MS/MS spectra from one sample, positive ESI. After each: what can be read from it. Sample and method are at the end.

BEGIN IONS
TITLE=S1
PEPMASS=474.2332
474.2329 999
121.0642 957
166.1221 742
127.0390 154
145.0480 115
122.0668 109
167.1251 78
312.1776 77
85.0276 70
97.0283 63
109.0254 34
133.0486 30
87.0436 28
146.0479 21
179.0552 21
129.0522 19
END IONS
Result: Likely formula C22H35NO10 ([M+H]+, ion C22H36NO10+). Class: Organooxygen compounds. It comes off at 35 s.
Annotated peaks: 474.2329 C22H36NO10+ precursor; 312.1776 C16H26NO5+; 166.1221 C10H16NO+; 145.0480 C6H9O4+; 127.0390 C6H7O3+; 121.0642 C8H9O+; 97.0283 C5H5O2+; 85.0276 C4H5O2+
Ranked candidates for C22H35NO10 [M+H]+: CC1OC(Oc2ccc(CCN(C)C)cc2)C(O)C(OC2OC(CO)C(O)C(O)C2O)C1O (in silico), p=12%; CC1OC(Oc2ccc(CCN(C)C)cc2)C(O)C(O)C1OC1OC(CO)C(O)C(O)C1O (in silico), p=4%; something else, p=84%

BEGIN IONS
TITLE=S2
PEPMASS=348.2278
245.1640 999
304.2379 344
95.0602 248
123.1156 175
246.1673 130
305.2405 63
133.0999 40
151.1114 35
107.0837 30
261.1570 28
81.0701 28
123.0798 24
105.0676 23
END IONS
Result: Neutral losses: CO2 to 304.2379. Candidate ion formulas, none certain: C19H30N3O3+, score 0.58. The first would be C19H29N3O3 as [M+H]+. Under C19H30N3O3+: assigned ions: 304.2379 C18H30N3O+, 245.1640 C15H21N2O+, 123.1156 C9H15+, 95.0602 C5H7N2+. It comes off at 59 s.

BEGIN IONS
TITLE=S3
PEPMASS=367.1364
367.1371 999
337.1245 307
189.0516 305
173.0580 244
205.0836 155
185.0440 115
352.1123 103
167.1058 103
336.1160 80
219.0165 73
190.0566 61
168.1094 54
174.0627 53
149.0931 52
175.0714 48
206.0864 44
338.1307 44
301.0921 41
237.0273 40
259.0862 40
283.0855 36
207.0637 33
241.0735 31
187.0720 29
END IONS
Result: Likely formula C16H24O8 ([M+Na]+, ion C16H24NaO8+). It comes off at 65 s.
Annotated peaks: 367.1371 C16H24NaO8+ precursor; 352.1123 C15H21NaO8+•; 337.1245 C15H22NaO7+ (loss of CH2O); 336.1160 C15H21NaO7+•; 301.0921 C13H17O8+ (loss of C3H7Na); 207.0637 C11H11O4+; 205.0836 C10H14NaO3+; 189.0516 C9H10NaO3+; 187.0720 C10H12NaO2+; 185.0440 C8H9O5+; 175.0714 C9H12NaO2+; 173.0580 C11H9O2+; 167.1058 C10H15O2+; 149.0931 C8H14NaO+

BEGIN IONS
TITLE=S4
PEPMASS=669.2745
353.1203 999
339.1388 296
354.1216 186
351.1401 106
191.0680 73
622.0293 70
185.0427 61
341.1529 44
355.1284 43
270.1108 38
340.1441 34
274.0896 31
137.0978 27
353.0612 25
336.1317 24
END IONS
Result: Candidate ion formulas, none certain: C26H46N4O14P+, score 0.11. It comes off at 168 s.

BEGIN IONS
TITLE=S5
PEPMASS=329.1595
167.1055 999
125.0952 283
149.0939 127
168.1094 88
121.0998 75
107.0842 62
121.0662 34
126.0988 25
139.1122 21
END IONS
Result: Tentative composition C16H25O7+. Another ion of the same compound would help confirm this. It comes off at 170 s.
Annotated peaks: 167.1055 C10H15O2+; 125.0952 C8H13O+; 121.0998 C9H13+; 107.0842 C8H11+

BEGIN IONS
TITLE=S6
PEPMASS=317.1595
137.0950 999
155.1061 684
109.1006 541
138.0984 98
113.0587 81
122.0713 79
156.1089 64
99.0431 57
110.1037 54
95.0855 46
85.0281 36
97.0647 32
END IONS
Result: Likely formula C15H24O7 ([M+H]+, ion C15H25O7+). Class: Organooxygen compounds. It comes off at 174 s.
Annotated peaks: 155.1061 C9H15O2+; 137.0950 C9H13O+; 113.0587 C6H9O2+; 109.1006 C8H13+; 99.0431 C5H7O2+; 95.0855 C7H11+

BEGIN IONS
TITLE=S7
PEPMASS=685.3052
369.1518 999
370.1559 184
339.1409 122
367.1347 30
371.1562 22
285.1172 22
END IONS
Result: Candidate ion formulas, none certain: C27H50N4O14P+, score 0.13; C26H54O18P+, score 0.10. It comes off at 174 s.

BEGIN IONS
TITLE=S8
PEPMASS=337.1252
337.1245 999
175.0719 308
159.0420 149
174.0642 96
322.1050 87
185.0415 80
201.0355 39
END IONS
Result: Likely formula C15H22O7 ([M+Na]+, ion C15H22NaO7+). It comes off at 207 s.
Annotated peaks: 337.1245 C15H22NaO7+ precursor; 201.0355 C6H10NaO6+; 185.0415 C6H10NaO5+; 175.0719 C9H12NaO2+; 174.0642 C9H11NaO2+•; 159.0420 C8H8NaO2+

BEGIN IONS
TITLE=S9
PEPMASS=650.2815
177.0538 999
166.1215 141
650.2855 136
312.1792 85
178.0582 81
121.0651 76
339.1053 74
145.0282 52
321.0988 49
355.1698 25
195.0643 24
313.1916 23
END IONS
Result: Tentative composition C32H44NO13+. It comes off at 214 s.
Annotated peaks: 650.2855 C32H44NO13+ precursor; 339.1053 C16H19O8+; 312.1792 C16H26NO5+; 177.0538 C10H9O3+; 166.1215 C10H16NO+; 145.0282 C9H5O2+; 121.0651 C8H9O+

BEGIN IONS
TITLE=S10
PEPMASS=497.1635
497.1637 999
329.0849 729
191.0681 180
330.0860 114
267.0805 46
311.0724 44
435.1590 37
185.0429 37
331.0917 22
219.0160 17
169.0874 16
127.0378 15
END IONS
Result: Likely formula C21H30O12 ([M+Na]+, ion C21H30NaO12+). It comes off at 230 s.
Annotated peaks: 497.1637 C21H30NaO12+ precursor; 435.1590 C20H28NaO9+ (loss of CH2O3); 311.0724 C12H16NaO8+; 267.0805 C20H11O+; 191.0681 C9H12NaO3+; 185.0429 C8H9O5+

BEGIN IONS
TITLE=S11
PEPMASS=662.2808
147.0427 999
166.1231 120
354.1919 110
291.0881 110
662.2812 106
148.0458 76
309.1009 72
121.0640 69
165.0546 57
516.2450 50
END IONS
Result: Likely formula C33H43NO13 ([M+H]+, ion C33H44NO13+). Class: Cinnamic acids and derivatives. It comes off at 235 s.
Annotated peaks: 662.2812 C33H44NO13+ precursor; 516.2450 C24H38NO11+; 291.0881 C18H13NO3+•; 165.0546 C9H9O3+; 147.0427 C9H7O2+; 121.0640 C8H9O+
Ranked candidates for C33H43NO13 [M+H]+: CC(=O)OC1C(C)OC(Oc2ccc(CCN(C)C)cc2)C(O)C1OC1OC(COC(=O)C=Cc2ccc(O)cc2)C(O)C(O)C1O (in silico), p=10%; something else, p=90%

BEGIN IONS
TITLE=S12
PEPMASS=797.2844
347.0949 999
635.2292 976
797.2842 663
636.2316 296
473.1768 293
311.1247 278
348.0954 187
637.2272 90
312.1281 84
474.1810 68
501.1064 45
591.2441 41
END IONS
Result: Likely formula C35H50O19 ([M+Na]+, ion C35H50NaO19+). It comes off at 244 s.
Annotated peaks: 797.2842 C35H50NaO19+ precursor; 635.2292 C29H40NaO14+; 473.1768 C23H30NaO9+

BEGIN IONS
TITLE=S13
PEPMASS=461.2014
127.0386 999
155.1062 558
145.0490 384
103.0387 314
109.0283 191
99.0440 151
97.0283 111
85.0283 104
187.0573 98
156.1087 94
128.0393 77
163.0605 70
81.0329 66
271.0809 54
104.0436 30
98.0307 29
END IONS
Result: Tentatively CC1=C(OC2OC(COC(=O)CC(C)(O)CC(=O)O)C(O)C(O)C2O)C(=O)CC(C)(C)C1 or a related isomer (C21H32O11, [M+H]+). It comes off at 248 s.
Annotated peaks: 271.0809 C12H15O7+; 155.1062 C9H15O2+; 145.0490 C6H9O4+; 127.0386 C6H7O3+; 109.0283 C6H5O2+; 103.0387 C4H7O3+; 99.0440 C5H7O2+; 97.0283 C5H5O2+; 85.0283 C4H5O2+; 81.0329 C5H5O+
Ranked candidates for C21H32O11 [M+H]+: CC1=C(OC2OC(COC(=O)CC(C)(O)CC(=O)O)C(O)C(O)C2O)C(=O)CC(C)(C)C1, p=59%; CCC(OC1OC(COC2OC(CO)C(O)C(O)C2O)C(O)C(O)C1O)c1ccccc1, p=4%; something else, p=37%

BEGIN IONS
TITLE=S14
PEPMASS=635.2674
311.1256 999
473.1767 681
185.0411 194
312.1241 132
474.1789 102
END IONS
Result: Likely formula C33H38N4O9 ([M+H]+, ion C33H39N4O9+). This scan alone may not settle the call. It comes off at 256 s.
Annotated peaks: 473.1767 C25H29O9+; 312.1241 C21H16N2O+•; 311.1256 C19H19O4+

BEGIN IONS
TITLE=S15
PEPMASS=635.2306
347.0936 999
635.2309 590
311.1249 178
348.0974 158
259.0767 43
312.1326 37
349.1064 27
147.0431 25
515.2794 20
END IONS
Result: Tentative composition C29H40NaO14+. It comes off at 272 s.
Annotated peaks: 635.2309 C29H40NaO14+ precursor; 347.0936 C12H20NaO10+; 311.1249 C17H20NaO4+; 259.0767 C9H16NaO7+

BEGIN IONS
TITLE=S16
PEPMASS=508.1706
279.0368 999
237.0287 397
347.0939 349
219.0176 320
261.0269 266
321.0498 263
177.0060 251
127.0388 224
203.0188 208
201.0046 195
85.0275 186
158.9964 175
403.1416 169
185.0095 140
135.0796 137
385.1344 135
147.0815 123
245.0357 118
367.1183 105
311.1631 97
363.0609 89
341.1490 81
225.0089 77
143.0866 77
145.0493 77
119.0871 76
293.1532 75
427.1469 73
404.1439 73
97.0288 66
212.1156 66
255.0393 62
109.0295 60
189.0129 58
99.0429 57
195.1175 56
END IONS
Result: Low-mass fragments fit 127.0388 C6H7O3+, 97.0288 C5H5O2+, 85.0275 C4H5O2+. It comes off at 297 s.

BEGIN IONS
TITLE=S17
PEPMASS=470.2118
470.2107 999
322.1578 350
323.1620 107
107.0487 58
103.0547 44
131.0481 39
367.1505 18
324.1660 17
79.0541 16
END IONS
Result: Low-mass fragments fit 103.0547 C8H7+. Candidate ion formulas, none certain: C25H32N3O4S+, score 0.08. It comes off at 369 s.

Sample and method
Source given for the study: food metagenome
Instrument: maXis
Method: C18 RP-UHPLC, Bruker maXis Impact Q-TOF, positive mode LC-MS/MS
Material: food and beverage
Extract: ethanol
Project: Global Foodomics dataset 3500
Keywords: food
